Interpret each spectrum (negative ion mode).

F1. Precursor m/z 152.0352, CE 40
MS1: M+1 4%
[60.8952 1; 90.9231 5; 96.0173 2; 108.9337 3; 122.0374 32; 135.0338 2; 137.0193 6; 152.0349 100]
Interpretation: Likely formula C7H7NO3 ([M-H]-, ion C7H6NO3-). Eluted at 1412 s.

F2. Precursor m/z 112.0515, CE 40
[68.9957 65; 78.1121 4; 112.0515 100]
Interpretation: The ion is C4H6N3O-. A better scan would help confirm this. Eluted at 1410 s.

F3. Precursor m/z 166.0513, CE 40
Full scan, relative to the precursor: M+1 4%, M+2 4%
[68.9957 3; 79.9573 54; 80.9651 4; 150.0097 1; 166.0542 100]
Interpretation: Likely formula C5H13NO3S ([M-H]-, ion C5H12NO3S-). Likely class: Organic sulfonic acids and derivatives. (p = 0.82). Eluted at 1409 s.
Peak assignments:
  166.0542: precursor
  80.9651: HO3S- (loss of C5H11N)
Possible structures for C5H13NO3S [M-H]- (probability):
  5-aminopentane-1-sulfonic acid, NCCCCCS(=O)(=O)O, p=0.05
  2-(propylamino)ethanesulfonic acid, CCCNCCS(=O)(=O)O, p=0.05
  2-methyl-1-(methylamino)propane-1-sulfonic acid, CNC(C(C)C)S(=O)(=O)O, p=0.04
  3-amino-2-methylbutane-2-sulfonic acid, CC(N)C(C)(C)S(=O)(=O)O, p=0.04
  not listed, p=0.82

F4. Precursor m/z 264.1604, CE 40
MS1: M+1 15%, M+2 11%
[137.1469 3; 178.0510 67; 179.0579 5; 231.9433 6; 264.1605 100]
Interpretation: Likely formula C15H23NO3 ([M-H]-, ion C15H22NO3-). (p = 0.79). Eluted at 1410 s.
Peak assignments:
  264.1605: precursor
  178.0510: C9H8NO3- (loss of C6H14)

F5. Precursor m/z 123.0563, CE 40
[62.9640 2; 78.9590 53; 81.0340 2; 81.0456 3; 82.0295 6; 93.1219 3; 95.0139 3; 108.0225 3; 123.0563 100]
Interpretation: Likely formula C6H8N2O ([M-H]-, ion C6H7N2O-). The spectrum may be mixed. Eluted at 1413 s.

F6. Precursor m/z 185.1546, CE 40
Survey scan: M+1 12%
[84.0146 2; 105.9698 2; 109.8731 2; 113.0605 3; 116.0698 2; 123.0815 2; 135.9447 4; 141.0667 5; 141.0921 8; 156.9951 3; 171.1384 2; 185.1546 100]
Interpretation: Likely formula C11H22O2 ([M-H]-, ion C11H21O2-). Eluted at 1414 s.

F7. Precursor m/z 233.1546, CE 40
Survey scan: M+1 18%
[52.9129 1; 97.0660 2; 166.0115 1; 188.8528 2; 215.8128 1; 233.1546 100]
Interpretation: The ion is C15H21O2-. Eluted at 1412 s.

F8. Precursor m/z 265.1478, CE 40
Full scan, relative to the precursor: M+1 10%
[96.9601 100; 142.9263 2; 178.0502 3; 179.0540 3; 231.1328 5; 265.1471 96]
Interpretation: Tentatively Dodecyl sulfate, CCCCCCCCCCCCOS(=O)(=O)O or a related isomer (C12H26O4S, [M-H]-). Likely class: Organic sulfuric acids and derivatives. (p = 0.52). Eluted at 1412 s.
Peak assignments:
  265.1471: precursor
  96.9601: HO4S-
Possible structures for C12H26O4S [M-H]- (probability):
  Dodecyl sulfate, CCCCCCCCCCCCOS(=O)(=O)O, p=0.52
  dodecan-5-yl hydrogen sulfate, CCCCCCCC(CCCC)OS(=O)(=O)O, p=0.04
  dodecan-4-yl hydrogen sulfate, CCCCCCCCC(CCC)OS(=O)(=O)O, p=0.03
  not listed, p=0.41

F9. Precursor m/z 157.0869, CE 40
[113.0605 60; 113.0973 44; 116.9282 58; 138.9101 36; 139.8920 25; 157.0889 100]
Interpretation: Likely formula C8H14O3 ([M-H]-, ion C8H13O3-). The spectrum may be mixed. Eluted at 1414 s.

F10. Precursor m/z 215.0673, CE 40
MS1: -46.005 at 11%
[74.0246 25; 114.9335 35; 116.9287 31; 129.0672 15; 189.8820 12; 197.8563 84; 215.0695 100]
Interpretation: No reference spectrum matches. No formula scored well. Losses from the precursor: C3H2O3 to 129.0672. Eluted at 1412 s.

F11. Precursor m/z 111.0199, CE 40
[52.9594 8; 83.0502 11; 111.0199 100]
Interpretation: The ion is C4H3N2O2-. A better scan would help confirm this. The spectrum may be mixed. Eluted at 1411 s.

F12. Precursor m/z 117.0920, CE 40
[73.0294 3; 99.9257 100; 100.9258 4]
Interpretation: Ion formula probably C6H13O2-. The spectrum may be mixed. Eluted at 1410 s.

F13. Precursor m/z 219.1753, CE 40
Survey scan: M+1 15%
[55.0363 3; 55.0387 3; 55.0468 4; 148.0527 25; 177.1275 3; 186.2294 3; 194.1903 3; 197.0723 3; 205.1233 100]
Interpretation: Ion formula probably C15H23O-. Much of the strong signal is not assigned to this ion. Eluted at 1411 s.

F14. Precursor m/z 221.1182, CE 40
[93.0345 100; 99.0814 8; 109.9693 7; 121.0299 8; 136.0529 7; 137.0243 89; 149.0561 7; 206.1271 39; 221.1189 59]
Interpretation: Tentatively Hexyl salicylate, CCCCCCOC(=O)c1ccccc1O or a related isomer (C13H18O3, [M-H]-). Likely class: Benzene and substituted derivatives. (p = 0.51) The spectrum may be mixed. Eluted at 1411 s.
Peak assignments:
  221.1189: precursor
  137.0243: C7H5O3- (loss of C6H12)
  121.0299: C7H5O2-
  99.0814: C6H11O-
  93.0345: C6H5O-
Possible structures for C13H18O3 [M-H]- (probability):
  Hexyl salicylate, CCCCCCOC(=O)c1ccccc1O, p=0.41
  not listed, p=0.59

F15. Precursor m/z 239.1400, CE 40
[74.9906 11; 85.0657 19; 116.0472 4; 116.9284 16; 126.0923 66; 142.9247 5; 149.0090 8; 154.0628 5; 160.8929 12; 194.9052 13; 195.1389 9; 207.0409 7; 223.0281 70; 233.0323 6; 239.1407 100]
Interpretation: Ion formula probably C12H19N2O3-. The spectrum may be mixed. Eluted at 1413 s.

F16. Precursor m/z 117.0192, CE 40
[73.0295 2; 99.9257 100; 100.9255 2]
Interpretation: The ion is C4H5O4-. The spectrum may be mixed. Eluted at 1413 s.

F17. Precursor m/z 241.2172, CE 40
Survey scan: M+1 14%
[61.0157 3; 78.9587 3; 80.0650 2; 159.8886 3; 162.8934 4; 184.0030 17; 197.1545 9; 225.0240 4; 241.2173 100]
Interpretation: Likely formula C15H30O2 ([M-H]-, ion C15H29O2-). Eluted at 1413 s.

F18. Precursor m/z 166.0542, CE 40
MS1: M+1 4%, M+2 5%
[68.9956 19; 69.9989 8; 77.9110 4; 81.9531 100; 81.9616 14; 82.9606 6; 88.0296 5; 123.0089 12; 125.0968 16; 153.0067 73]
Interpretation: Ion formula probably C5H12NO3S-. A better scan would help confirm this. Much of the strong signal is not assigned to this ion. Eluted at 1412 s.

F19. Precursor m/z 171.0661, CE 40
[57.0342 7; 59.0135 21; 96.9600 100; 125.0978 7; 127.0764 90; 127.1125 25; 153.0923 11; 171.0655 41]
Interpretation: The ion is C8H11O4-. The spectrum may be mixed. Eluted at 1411 s.

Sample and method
MS platform: Thermo Q Exactive HF-X Orbitrap
Method: data-dependent MS/MS, negative mode
Run type: pooled QC
Sample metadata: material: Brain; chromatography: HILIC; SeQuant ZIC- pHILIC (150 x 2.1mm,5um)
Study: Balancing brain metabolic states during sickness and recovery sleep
